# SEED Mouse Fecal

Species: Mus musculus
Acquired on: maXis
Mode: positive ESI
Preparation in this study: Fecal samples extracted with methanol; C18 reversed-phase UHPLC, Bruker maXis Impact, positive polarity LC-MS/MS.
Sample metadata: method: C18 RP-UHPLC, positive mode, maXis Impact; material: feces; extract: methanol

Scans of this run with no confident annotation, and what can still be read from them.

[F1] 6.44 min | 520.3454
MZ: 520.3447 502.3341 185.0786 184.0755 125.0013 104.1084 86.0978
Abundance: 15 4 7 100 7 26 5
annotation: [precursor] [C26H49NO6P+ loss of H2O] - - [C2H6O4P+] [C5H14NO+] [C5H12N+]
C26H51NO7P+; most likely C26H50NO7P as [M+H]+. No structure assigned. Likely class: Glycerophospholipids.

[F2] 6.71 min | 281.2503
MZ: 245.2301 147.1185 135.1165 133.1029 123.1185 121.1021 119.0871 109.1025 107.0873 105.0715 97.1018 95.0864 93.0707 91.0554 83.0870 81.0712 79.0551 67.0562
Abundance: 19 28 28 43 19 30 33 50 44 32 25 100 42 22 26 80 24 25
annotation: [C18H29+ loss of 2 H2O] [C11H15+] [C10H15+] [C10H13+] [C9H15+] [C9H13+] [C9H11+] [C8H13+] [C8H11+] [C8H9+] [C7H13+] [C7H11+] [C7H9+] [C7H7+] [C6H11+] [C6H9+] [C6H7+] [C5H7+]
Tentatively the lipid FA 18:1;O (C18H34O3, [M+H-H2O]+).

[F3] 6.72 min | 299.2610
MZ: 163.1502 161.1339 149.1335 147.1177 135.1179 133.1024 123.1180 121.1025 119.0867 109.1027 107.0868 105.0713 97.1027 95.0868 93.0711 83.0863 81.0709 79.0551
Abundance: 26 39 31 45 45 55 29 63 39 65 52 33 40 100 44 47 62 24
annotation: [C12H19+] [C12H17+] [C11H17+] [C11H15+] [C10H15+] [C10H13+] [C9H15+] [C9H13+] [C9H11+] [C8H13+] [C8H11+] [C8H9+] [C7H13+] [C7H11+] [C7H9+] [C6H11+] [C6H9+] [C6H7+]
Tentatively the lipid FA 18:1;O (C18H34O3, [M+H]+).

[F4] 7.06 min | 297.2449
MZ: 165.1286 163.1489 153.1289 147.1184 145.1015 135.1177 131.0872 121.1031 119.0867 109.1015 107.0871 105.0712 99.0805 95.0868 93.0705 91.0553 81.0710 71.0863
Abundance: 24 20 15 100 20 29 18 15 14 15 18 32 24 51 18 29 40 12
annotation: [C11H17O+] [C12H19+] [C10H17O+] [C11H15+] [C11H13+] [C10H15+] [C10H11+] [C9H13+] [C9H11+] [C8H13+] [C8H11+] [C8H9+] [C6H11O+] [C7H11+] [C7H9+] [C7H7+] [C6H9+] [C5H11+]
Composition C18H33O3+; not identified further. A better scan would help confirm this.

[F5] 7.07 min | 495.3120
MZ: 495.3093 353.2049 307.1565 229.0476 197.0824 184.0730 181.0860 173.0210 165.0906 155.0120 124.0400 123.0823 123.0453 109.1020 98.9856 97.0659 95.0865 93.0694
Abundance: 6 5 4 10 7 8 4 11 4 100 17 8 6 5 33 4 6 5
annotation: [precursor] - - [C6H14O7P+] [C10H13O4+] - [C10H13O3+] [C3H10O6P+] [C10H13O2+] - - [C8H11O+] [C7H7O2+] [C8H13+] [H4O4P+] [C6H9O+] [C7H11+] [C7H9+]
Tentatively the lipid LPG O-18:2 (C24H47O8P, [M+H]+).

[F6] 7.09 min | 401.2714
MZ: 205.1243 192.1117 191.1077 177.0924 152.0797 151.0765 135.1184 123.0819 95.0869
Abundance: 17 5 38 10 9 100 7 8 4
annotation: [C13H17O2+] - [C12H15O2+] [C11H13O2+] - [C9H11O2+] [C10H15+] [C8H11O+] [C7H11+]
[M+H]+ of C25H36O4; best candidate, uncertain: 11'-carboxy-gamma-tocotrienol, CC(=CCCC1(C)CCc2cc(O)c(C)c(C)c2O1)CCC=C(C)CCC(=O)O.
Ranked candidates for C25H36O4 [M+H]+: 11'-carboxy-gamma-tocotrienol, CC(=CCCC1(C)CCc2cc(O)c(C)c(C)c2O1)CCC=C(C)CCC(=O)O 0.56; other 0.44

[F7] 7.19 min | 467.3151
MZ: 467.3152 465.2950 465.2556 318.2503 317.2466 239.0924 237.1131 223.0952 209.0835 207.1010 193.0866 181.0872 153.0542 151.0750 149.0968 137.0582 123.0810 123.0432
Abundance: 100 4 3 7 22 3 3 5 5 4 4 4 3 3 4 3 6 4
annotation: [precursor] - - - - - - - [C11H13O4+] - - [C10H13O3+] - - [C10H13O+] [C6H10NaO2+] [C8H11O+] -
C28H44NaO4+; most likely C28H44O4 as [M+Na]+. No structure assigned. Likely class: Prenol lipids. This ion alone may not settle the call.

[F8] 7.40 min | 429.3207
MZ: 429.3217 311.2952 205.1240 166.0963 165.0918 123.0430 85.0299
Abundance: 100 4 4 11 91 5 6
annotation: [precursor] [C20H39O2+] [C13H17O2+] - [C10H13O2+] [C7H7O2+] [C4H5O2+]
Ion formula probably C24H45O6+. The call may need more than this one scan.
Ranked candidates for C24H44O6 [M+H]+: Stearolac, CCCCCCCCCCCCCCCCCC(=O)OC(C)C(=O)OC(C)C(=O)O 0.15; other 0.85

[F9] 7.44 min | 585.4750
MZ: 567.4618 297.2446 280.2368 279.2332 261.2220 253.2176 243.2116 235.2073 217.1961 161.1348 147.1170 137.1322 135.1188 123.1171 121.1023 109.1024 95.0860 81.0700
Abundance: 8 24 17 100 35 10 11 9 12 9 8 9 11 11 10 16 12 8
annotation: [C34H63O6+ loss of H2O] [C18H33O3+] - [C18H31O2+] [C18H29O+] [C16H29O2+] [C18H27+] [C16H27O+] [C16H25+] [C12H17+] [C11H15+] [C10H17+] [C10H15+] [C9H15+] [C9H13+] [C8H13+] [C7H11+] [C6H9+]
Ion formula probably C34H65O7+.

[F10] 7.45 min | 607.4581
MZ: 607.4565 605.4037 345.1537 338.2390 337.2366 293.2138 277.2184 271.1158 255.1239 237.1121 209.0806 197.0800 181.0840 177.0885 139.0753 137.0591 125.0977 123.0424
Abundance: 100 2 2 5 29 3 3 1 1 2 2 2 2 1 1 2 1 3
annotation: [precursor] - - - - [C18H29O3+] - - - - - - [C8H14NaO3+] [C9H14NaO2+] - - [C8H13O+] [C5H8NaO2+]
Ion formula probably C34H64NaO7+. A better scan would help confirm this.

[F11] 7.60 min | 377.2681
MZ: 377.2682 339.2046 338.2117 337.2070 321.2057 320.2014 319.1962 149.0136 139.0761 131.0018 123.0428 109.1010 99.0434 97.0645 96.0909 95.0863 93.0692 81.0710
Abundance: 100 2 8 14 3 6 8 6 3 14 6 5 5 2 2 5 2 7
Composition C21H38NaO4+; not identified further. This ion alone may not settle the call.

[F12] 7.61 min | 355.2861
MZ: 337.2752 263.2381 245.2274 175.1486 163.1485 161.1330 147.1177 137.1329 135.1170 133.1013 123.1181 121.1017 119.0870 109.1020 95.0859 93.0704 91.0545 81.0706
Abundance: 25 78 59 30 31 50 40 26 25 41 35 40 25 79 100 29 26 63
annotation: [C21H37O3+ loss of H2O] [C18H31O+ loss of C3H8O3] [C18H29+] [C13H19+] [C12H19+] [C12H17+] [C11H15+] [C10H17+] [C10H15+] [C10H13+] [C9H15+] [C9H13+] [C9H11+] [C8H13+] [C7H11+] [C7H9+] [C7H7+] [C6H9+]
C21H39O4+; most likely C21H38O4 as [M+H]+. No structure assigned.

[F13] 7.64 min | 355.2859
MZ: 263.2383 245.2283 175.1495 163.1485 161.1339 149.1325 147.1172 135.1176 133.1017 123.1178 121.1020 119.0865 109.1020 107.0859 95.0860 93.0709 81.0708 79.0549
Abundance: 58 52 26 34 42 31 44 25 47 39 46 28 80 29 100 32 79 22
annotation: [C18H31O+ loss of C3H8O3] [C18H29+] [C13H19+] [C12H19+] [C12H17+] [C11H17+] [C11H15+] [C10H15+] [C10H13+] [C9H15+] [C9H13+] [C9H11+] [C8H13+] [C8H11+] [C7H11+] [C7H9+] [C6H9+] [C6H7+]
C21H39O4+; most likely C21H38O4 as [M+H]+. No structure assigned. A better scan would help confirm this.

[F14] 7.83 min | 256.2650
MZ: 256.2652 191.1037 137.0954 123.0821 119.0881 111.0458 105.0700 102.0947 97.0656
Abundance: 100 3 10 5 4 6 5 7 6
Composition C16H34NO+; not identified further. A better scan would help confirm this.

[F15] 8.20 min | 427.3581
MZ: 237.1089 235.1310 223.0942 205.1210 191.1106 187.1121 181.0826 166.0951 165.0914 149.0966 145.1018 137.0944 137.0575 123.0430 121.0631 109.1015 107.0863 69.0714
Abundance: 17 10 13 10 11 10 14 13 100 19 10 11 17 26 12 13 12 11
annotation: - - - [C13H17O2+] - [C13H15O+] - - [C10H13O2+] [C10H13O+] [C11H13+] - - [C7H7O2+] - [C8H13+] [C8H11+] [C5H9+]
Ion formula probably C29H47O2+.
Ranked candidates for C29H46O2 [M+H]+: CC(C)=CCCC(C)=CCCC(C)CCCC1(C)CCc2c(C)c(O)c(C)c(C)c2O1 0.45; CC(C)=CCCC(C)=CCCC(C)=CCCC(C)CCc1c(C)c(O)c(C)c(C)c1O 0.04; other 0.51

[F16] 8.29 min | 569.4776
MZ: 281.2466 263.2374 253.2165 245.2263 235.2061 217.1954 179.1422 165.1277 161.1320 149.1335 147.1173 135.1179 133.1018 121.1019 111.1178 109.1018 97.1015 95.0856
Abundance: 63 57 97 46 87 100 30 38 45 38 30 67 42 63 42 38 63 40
annotation: [C18H33O2+] [C18H31O+] [C16H29O2+] [C18H29+] [C16H27O+] [C16H25+] [C12H19O+] [C11H17O+] [C12H17+] [C11H17+] [C11H15+] [C10H15+] [C10H13+] [C9H13+] [C8H15+] [C8H13+] [C7H13+] [C7H11+]
Ion formula probably C34H65O6+. This ion alone may not settle the call.

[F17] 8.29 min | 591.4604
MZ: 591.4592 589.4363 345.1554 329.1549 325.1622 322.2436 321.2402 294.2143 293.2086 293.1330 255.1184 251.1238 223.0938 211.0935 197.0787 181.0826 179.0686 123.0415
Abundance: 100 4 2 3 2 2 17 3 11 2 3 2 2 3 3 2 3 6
annotation: [precursor] - - - - - - - [C16H30NaO3+] - - [C12H20NaO4+] [C10H16NaO4+] [C9H16NaO4+] [C8H14NaO4+] [C8H14NaO3+] [C8H12NaO3+] [C5H8NaO2+]
Ion formula probably C34H64NaO6+. A better scan would help confirm this.
Ranked candidates for C34H64O6 [M+Na]+: 4,7-di(nonanoyloxy)heptyl nonanoate, CCCCCCCCC(=O)OCCCC(CCCOC(=O)CCCCCCCC)OC(=O)CCCCCCCC 0.10; other 0.90

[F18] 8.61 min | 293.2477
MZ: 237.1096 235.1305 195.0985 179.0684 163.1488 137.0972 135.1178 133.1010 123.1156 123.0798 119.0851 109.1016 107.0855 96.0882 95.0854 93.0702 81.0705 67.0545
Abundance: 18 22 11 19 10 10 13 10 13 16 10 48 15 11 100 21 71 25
annotation: - - - - [C12H19+] [C9H13O+] [C10H15+] [C10H13+] [C9H15+] [C8H11O+] [C9H11+] [C8H13+] [C8H11+] - [C7H11+] [C7H9+] [C6H9+] [C5H7+]
Tentatively the lipid FA 18:3 methyl ester (C19H32O2, [M+H]+).

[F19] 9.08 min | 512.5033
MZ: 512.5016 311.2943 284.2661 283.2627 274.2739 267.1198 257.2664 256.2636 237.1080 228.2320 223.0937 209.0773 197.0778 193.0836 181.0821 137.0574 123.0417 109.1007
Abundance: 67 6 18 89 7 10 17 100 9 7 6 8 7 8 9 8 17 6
annotation: [precursor] [C20H39O2+] - [C18H35O2+] [C16H36NO2+] - - [C16H34NO+] - [C14H30NO+] - - - - - - - [C8H13+]
Ion formula probably C32H66NO3+. A better scan would help confirm this.

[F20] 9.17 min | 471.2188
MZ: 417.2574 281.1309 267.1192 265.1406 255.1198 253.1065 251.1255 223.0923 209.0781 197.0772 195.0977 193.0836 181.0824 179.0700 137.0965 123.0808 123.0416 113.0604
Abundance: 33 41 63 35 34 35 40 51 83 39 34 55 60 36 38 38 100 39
Not annotated.

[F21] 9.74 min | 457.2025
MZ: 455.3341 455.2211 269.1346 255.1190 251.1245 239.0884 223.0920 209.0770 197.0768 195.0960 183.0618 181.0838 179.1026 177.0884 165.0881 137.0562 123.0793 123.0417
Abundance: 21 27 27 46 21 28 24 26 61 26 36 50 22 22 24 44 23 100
annotation: - - [C12H22NaO5+] [C11H20NaO5+] [C12H20NaO4+] - - [C9H14NaO4+] - - [C7H12NaO4+] [C8H14NaO3+] - [C9H14NaO2+] [C8H14NaO2+] [C6H10NaO2+] - [C5H8NaO2+]
Ion formula probably C20H34NaO10+. A better scan would help confirm this.

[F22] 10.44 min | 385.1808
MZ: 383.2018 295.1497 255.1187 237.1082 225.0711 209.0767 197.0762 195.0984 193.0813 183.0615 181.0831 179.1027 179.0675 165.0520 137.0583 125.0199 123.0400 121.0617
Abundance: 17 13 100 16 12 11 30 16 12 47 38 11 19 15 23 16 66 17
annotation: - [C14H24NaO5+ loss of C3H6O3] [C11H20NaO5+] [C11H18NaO4+] - - - [C9H16NaO3+] - [C7H12NaO4+] [C8H14NaO3+] - [C8H12NaO3+] [C7H10NaO3+] [C6H10NaO2+] [C4H6NaO3+] - [C6H10NaO+]
Ion formula probably C17H30NaO8+.

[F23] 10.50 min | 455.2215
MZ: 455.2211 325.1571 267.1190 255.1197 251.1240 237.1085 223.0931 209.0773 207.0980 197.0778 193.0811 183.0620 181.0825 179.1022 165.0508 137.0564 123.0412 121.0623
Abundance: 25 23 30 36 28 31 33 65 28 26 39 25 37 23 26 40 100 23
annotation: - - [C12H20NaO5+] [C11H20NaO5+] [C12H20NaO4+] [C11H18NaO4+] [C10H16NaO4+] [C9H14NaO4+] [C10H16NaO3+] [C8H14NaO4+] - [C7H12NaO4+] [C8H14NaO3+] - - [C6H10NaO2+] [C5H8NaO2+] [C6H10NaO+]
C21H36NaO9+; most likely C21H36O9 as [M+Na]+. No structure assigned.

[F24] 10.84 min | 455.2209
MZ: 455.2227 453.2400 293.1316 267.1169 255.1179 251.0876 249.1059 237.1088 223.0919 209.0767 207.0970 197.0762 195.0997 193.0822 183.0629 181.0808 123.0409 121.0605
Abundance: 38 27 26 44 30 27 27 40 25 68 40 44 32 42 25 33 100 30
No confident match or formula.

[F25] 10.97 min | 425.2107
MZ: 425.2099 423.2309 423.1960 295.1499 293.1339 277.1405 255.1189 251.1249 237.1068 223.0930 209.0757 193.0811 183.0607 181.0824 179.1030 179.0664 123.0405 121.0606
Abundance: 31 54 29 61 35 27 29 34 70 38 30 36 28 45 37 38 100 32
C20H34NaO8+; most likely C20H34O8 as [M+Na]+. No structure assigned.
